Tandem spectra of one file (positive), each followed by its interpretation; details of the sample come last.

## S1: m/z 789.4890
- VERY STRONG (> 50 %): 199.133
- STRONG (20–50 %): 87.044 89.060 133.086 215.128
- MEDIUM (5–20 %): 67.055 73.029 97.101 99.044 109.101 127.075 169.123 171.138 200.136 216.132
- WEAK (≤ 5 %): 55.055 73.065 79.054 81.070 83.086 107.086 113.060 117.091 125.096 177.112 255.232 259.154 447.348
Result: By mass alone: 171.138 C10H19O2+, 169.123 C10H17O2+, 127.075 C7H11O2+, 109.101 C8H13+, 99.044 C5H7O2+, 97.101 C7H13+, 89.060 C4H9O2+, 87.044 C4H7O2+, 73.029 C3H5O2+, 67.055 C5H7+. Commonly read as 89.060 (polyethylene glycol unit), though other structures fit. No formula scored well. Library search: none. It comes off at 7.5 min.

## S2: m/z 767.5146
- VERY STRONG (> 50 %): 89.060 [C4H9O2+] 227.201 [C14H27O2+]
- STRONG (20–50 %): 87.044 [C4H7O2+] 133.086 215.128 [C11H19O4+]
- MEDIUM (5–20 %): 57.070 [C4H9+] 67.055 [C5H7+] 73.029 [C3H5O2+] 81.070 [C6H9+] 91.054 [C7H7+] 93.070 [C7H9+] 95.085 [C7H11+] 107.085 [C8H11+] 177.112 228.205
- WEAK (≤ 5 %): 71.086 [C5H11+] 73.065 79.054 [C6H7+] 85.101 97.101 [C7H13+] 105.070 [C8H9+] 109.101 [C8H13+] 117.070 119.086 [C9H11+] 121.101 131.085 145.101 159.118
Result: Ion formula probably C39H75O14+. This ion alone may not settle the call. It comes off at 7.5 min.

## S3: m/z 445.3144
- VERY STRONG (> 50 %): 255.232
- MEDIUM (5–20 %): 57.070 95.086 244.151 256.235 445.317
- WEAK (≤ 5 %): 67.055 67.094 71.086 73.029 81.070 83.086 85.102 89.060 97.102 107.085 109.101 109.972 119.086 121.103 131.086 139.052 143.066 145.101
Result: By mass alone: 95.086 C7H11+, 57.070 C4H9+. Candidate ion formulas, none certain: C24H45O7+, score 0.13. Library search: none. It comes off at 7.6 min.

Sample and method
Instrument: Q Exactive
Method: C18 RP-UHPLC Q Exactive positive
Run type: blank
Project: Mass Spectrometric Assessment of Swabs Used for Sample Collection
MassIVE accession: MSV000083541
